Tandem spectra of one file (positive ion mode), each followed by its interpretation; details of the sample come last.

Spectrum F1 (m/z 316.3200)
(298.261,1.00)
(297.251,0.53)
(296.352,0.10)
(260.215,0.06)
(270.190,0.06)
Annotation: Ion formula probably C19H42NO2+. A better scan would help confirm this. Much of the strong signal is not assigned to this ion. Eluted at 24.9 min.

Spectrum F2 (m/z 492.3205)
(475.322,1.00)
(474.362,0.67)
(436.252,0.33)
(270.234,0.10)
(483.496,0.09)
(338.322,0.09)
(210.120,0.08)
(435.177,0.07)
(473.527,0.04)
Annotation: Ion formula probably C28H47NO4P+. Another ion of the same compound would help confirm this. Eluted at 24.9 min.

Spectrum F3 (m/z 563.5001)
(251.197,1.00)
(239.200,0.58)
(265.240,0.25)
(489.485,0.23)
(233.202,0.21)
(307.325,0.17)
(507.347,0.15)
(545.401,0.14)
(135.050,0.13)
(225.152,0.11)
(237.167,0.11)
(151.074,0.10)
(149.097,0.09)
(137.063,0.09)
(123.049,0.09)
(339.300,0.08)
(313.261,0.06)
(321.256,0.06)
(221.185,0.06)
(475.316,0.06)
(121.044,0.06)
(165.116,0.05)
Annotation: The ion is C36H67O4+. A better scan would help confirm this. Eluted at 24.9 min.

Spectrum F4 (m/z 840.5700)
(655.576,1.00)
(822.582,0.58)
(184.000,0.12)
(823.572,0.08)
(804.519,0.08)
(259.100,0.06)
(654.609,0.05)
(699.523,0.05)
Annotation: Tentatively the lipid PS 40:4 (C46H82NO10P, [M+H]+). A better scan would help confirm this. (p = 0.69). Eluted at 24.9 min.
Peak formulas, by exact mass: 655.576 = C40H80O4P+; 184.000 = C3H7NO6P+

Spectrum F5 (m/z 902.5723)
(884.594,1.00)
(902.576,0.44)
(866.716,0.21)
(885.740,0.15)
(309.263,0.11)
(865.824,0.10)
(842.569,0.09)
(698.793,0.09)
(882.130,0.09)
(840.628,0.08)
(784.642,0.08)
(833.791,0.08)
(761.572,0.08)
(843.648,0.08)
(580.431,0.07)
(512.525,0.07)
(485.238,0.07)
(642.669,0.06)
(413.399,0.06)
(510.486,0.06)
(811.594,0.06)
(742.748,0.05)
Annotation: Ion formula probably C47H85NO13P+. Another ion of the same compound would help confirm this. Much of the strong signal is not assigned to this ion. Eluted at 25.1 min.

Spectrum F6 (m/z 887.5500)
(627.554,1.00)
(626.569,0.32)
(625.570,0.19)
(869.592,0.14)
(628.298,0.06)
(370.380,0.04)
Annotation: Tentatively the lipid PI 38:5 (C47H81O13P, [M+H]+). What was isolated is the M+2 isotope of that ion. (p = 0.69). Eluted at 24.5 min.

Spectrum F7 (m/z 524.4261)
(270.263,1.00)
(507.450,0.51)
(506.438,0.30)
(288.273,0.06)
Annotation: Ion formula probably C31H58NO5+. A better scan would help confirm this. Much of the strong signal is not assigned to this ion. Eluted at 24.5 min.

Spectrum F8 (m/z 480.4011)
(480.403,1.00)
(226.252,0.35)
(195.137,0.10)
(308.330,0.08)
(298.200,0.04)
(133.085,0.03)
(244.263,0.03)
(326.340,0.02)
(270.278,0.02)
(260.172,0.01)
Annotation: Ion formula probably C29H54NO4+. (p = 0.76). Eluted at 24.7 min.
Peak formulas, by exact mass: 480.403 = precursor; 326.340 = C21H44NO+; 308.330 = C21H42N+; 298.200 = C16H28NO4+; 270.278 = C17H36NO+; 244.263 = C15H34NO+; 226.252 = C15H32N+; 195.137 = C12H19O2+

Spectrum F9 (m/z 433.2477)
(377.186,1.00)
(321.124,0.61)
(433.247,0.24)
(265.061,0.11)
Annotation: Likely formula C25H37O4P ([M+H]+, ion C25H38O4P+). (p = 0.84). Eluted at 25.2 min.
Peak formulas, by exact mass: 433.247 = precursor; 377.186 = C21H30O4P+ (loss of C4H8); 321.124 = C17H22O4P+; 265.061 = C13H14O4P+

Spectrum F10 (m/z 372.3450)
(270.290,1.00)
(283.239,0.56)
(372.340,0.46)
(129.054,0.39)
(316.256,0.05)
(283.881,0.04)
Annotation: Ion formula probably C22H46NO3+. A better scan would help confirm this. (p = 0.90). Eluted at 24.6 min.
Peak formulas, by exact mass: 129.054 = C6H9O3+

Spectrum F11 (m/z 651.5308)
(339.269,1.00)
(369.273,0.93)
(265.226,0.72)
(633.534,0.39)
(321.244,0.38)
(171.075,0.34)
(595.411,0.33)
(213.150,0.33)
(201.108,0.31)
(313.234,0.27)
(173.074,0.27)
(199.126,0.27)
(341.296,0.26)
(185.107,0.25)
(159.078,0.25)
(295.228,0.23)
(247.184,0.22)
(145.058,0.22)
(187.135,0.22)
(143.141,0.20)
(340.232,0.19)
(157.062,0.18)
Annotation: The ion is C43H71O4+. A better scan would help confirm this. Much of the strong signal is not assigned to this ion. Eluted at 24.6 min.

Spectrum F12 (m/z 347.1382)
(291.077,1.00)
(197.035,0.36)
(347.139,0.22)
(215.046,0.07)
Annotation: Neutral losses: C4H8 to 291.077. Candidate ion formulas, none certain: C19H24O4P+ 0.76. Top candidate: [M+H]+ of C19H23O4P. Under C19H24O4P+: fragments: 291.077 C15H16O4P+, 215.046 C9H12O4P+, 197.035 C9H10O3P+. Eluted at 25.2 min.

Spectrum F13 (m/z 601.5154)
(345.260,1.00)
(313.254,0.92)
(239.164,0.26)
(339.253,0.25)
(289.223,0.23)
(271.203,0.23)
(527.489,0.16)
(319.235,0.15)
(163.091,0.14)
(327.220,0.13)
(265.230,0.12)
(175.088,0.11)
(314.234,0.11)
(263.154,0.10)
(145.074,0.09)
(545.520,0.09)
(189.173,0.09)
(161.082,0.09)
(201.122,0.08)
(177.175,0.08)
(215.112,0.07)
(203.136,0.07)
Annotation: Ion formula probably C39H69O4+. Eluted at 25.3 min.

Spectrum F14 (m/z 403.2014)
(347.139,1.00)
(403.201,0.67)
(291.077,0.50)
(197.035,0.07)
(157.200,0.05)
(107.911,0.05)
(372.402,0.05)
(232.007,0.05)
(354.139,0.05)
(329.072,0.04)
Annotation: Ion formula probably C23H32O4P+. (p = 0.60). Eluted at 25.1 min.
Peak formulas, by exact mass: 403.201 = precursor; 347.139 = C19H24O4P+ (loss of C4H8); 291.077 = C15H16O4P+; 197.035 = C9H10O3P+
Candidates for C23H31O4P [M+H]+, with the chance of each: 0.31 Cc1cc2c(c(C(C)(C)C)c1)OP(=O)(O)Oc1c(cc(C)cc1C(C)(C)C)C2; 0.69 not listed

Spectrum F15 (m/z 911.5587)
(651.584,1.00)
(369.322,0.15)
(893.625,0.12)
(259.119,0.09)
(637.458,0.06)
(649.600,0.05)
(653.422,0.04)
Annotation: Likely the lipid PI 40:6 (C49H83O13P, [M+H]+). A better scan would help confirm this. (p = 0.71). Eluted at 24.7 min.
Peak formulas, by exact mass: 653.422 = C36H61O10+; 637.458 = C37H66O6P+

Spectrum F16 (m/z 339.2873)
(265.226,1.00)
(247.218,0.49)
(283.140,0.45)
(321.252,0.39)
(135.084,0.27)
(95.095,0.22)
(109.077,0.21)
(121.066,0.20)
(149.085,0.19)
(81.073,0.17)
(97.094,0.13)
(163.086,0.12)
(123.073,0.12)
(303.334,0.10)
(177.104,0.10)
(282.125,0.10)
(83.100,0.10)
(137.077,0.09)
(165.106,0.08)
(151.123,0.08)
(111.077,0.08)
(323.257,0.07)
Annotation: Ion formula probably C21H39O3+. A better scan would help confirm this. Much of the strong signal is not assigned to this ion. Eluted at 24.6 min.

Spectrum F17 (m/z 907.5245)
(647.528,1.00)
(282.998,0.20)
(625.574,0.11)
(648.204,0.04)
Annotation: Likely formula C47H81O13P ([M+Na]+, ion C47H81NaO13P+). A better scan would help confirm this. (p = 0.75). Eluted at 24.6 min.
Peak formulas, by exact mass: 625.574 = C39H77O5+

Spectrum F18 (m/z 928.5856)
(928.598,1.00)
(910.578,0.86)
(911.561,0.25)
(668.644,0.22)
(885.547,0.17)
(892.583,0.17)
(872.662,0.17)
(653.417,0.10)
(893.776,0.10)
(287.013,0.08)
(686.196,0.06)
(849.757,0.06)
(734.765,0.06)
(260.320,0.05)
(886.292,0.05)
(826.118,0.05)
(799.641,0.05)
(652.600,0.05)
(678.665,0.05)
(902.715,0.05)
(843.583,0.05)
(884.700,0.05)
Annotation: Ion formula probably C49H87NO13P+. A better scan would help confirm this. (p = 0.73). Eluted at 24.7 min.
Peak formulas, by exact mass: 911.561 = C49H84O13P+ (loss of NH3); 910.578 = C49H85NO12P+ (loss of H2O); 885.547 = C47H82O13P+ (loss of C2H5N); 668.644 = C46H84O2+•; 653.417 = C36H62O8P+; 652.600 = C44H78NO2+

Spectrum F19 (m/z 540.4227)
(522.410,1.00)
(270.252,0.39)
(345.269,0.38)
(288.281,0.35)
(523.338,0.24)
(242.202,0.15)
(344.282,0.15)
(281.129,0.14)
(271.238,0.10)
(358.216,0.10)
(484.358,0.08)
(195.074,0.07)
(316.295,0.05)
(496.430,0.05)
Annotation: Ion formula probably C31H58NO6+. A better scan would help confirm this. Eluted at 25.0 min.

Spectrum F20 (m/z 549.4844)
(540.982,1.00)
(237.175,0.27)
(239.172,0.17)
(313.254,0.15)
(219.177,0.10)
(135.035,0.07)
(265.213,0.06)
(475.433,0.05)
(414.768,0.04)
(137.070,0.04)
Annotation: The ion is C35H65O4+. A better scan would help confirm this. Much of the strong signal is not assigned to this ion. Eluted at 24.3 min.

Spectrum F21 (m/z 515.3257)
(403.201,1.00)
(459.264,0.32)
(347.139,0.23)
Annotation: Likely formula C31H47O4P ([M+H]+, ion C31H48O4P+). (p = 0.85). Eluted at 25.0 min.
Peak formulas, by exact mass: 459.264 = C27H40O4P+ (loss of C4H8); 403.201 = C23H32O4P+; 347.139 = C19H24O4P+

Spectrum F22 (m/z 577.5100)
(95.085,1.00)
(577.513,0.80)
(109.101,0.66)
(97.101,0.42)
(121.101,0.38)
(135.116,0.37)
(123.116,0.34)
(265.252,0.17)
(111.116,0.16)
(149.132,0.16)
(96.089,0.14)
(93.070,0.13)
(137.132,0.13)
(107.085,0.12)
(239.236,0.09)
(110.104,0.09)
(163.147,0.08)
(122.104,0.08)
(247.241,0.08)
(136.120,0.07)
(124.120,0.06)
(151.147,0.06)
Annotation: By mass alone: 163.147 C12H19+, 151.147 C11H19+, 149.132 C11H17+, 137.132 C10H17+, 135.116 C10H15+, 123.116 C9H15+, 121.101 C9H13+, 111.116 C8H15+, 109.101 C8H13+, 107.085 C8H11+, 97.101 C7H13+, 95.085 C7H11+, 93.070 C7H9+. Eluted at 24.9 min.

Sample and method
Sample origin: Homo sapiens
Instrument: LTQ Orbitrap Velos
Preparation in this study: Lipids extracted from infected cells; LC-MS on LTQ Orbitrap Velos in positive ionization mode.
Material: cells
Time: 48 h post-infection
Treatment: icSARS-CoV infection
Method: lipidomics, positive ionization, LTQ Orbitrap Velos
Dose: MOI 5
Strain: 2B4
Project: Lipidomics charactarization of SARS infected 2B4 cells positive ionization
Tags: proteomics
MassIVE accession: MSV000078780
